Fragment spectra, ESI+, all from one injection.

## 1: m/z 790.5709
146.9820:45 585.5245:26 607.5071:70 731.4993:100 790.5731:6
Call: C44H82NNaO7P+; most likely C44H82NO7P as [M+Na]+. No structure assigned. Likely class: Glycerophospholipids. (p = 0.75). Retention 20.1 min.
Peak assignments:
  790.5731 C44H82NNaO7P+ (precursor)
  731.4993 C41H73NaO7P+
  146.9820 C2H5NaO4P+

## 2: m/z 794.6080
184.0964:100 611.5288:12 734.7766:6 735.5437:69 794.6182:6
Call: Tentatively the lipid PC O-38:5 (C46H84NO7P, [M+H]+). This scan alone may not settle the call. (p = 0.53). Retention 20.1 min.
Peak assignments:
  611.5288 C40H69NO3+•
  184.0964 C9H14NO3+

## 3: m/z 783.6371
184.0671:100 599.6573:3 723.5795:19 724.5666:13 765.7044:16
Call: Ion formula probably C45H88N2O6P+. Some main peaks are unassigned, so the spectrum may be mixed. Retention 20.8 min.

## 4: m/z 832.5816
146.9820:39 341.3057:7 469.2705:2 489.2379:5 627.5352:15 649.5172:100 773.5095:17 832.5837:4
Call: Tentatively the lipid PC 38:4 (C46H84NO8P, [M+Na]+). (p = 0.50). Retention 20.8 min.
Peak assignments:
  832.5837 C46H84NNaO8P+ (precursor)
  773.5095 C43H75NaO8P+
  489.2379 C25H39NaO6P+
  341.3057 C21H41O3+
  146.9820 C2H5NaO4P+

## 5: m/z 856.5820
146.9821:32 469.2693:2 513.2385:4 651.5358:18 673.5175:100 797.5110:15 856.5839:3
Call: Tentatively the lipid PC 40:6 (C48H84NO8P, [M+Na]+). (p = 0.61). Retention 20.4 min.
Peak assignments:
  856.5839 C48H84NNaO8P+ (precursor)
  797.5110 C45H75NaO8P+
  651.5358 C43H71O4+
  146.9821 C2H5NaO4P+

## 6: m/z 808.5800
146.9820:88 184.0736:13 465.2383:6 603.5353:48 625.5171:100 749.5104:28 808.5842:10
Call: C44H84NNaO8P+; most likely C44H84NO8P as [M+Na]+. No structure assigned. Likely class: Glycerophospholipids. (p = 0.70). Retention 21.1 min.
Peak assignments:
  808.5842 C44H84NNaO8P+ (precursor)
  749.5104 C41H75NaO8P+
  465.2383 C23H39NaO6P+
  146.9820 C2H5NaO4P+

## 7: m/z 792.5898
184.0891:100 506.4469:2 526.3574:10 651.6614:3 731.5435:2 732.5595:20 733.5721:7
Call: Ion formula probably C46H83NO7P+. (p = 0.71). Retention 20.0 min.

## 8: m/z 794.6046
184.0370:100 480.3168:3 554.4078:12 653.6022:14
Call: Tentatively the lipid PC O-38:5 (C46H84NO7P, [M+H]+). (p = 0.59). Retention 21.2 min.
Peak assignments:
  184.0370 C4H11NO5P+

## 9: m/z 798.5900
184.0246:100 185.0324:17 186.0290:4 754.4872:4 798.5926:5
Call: Ion formula probably C45H83NO8P+. Retention 19.9 min.

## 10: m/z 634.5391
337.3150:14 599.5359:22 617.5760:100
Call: Ion formula probably C39H72NO5+. Some main peaks are unassigned, so the spectrum may be mixed. Retention 21.5 min.

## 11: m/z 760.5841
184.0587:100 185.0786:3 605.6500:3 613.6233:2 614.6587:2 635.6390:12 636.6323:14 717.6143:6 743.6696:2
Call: Ion formula probably C42H83NO8P+. Retention 21.3 min.

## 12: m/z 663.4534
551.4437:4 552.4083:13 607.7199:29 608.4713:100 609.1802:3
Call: Composition C42H64O4P+; not identified further. This scan alone may not settle the call. Some main peaks are unassigned, so the spectrum may be mixed. Retention 21.2 min.

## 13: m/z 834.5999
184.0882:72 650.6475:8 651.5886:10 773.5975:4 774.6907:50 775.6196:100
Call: Ion formula probably C48H85NO8P+. This scan alone may not settle the call. Some main peaks are unassigned, so the spectrum may be mixed. Retention 19.9 min.

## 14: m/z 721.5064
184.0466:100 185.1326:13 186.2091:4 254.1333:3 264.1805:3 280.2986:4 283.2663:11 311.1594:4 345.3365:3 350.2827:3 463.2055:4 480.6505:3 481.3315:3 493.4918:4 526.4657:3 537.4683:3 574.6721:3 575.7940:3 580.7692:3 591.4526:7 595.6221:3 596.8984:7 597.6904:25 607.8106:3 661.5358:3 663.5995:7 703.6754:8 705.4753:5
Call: Ion formula probably C38H73O12+. This scan alone may not settle the call. Retention 21.2 min.

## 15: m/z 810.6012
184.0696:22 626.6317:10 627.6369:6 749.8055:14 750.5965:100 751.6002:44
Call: Ion formula probably C46H85NO8P+. This scan alone may not settle the call. Retention 21.0 min.

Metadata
Instrument: LTQ Velos ETD
Method: LC-MS/MS lipidomics positive mode
Run type: pooled QC
Study: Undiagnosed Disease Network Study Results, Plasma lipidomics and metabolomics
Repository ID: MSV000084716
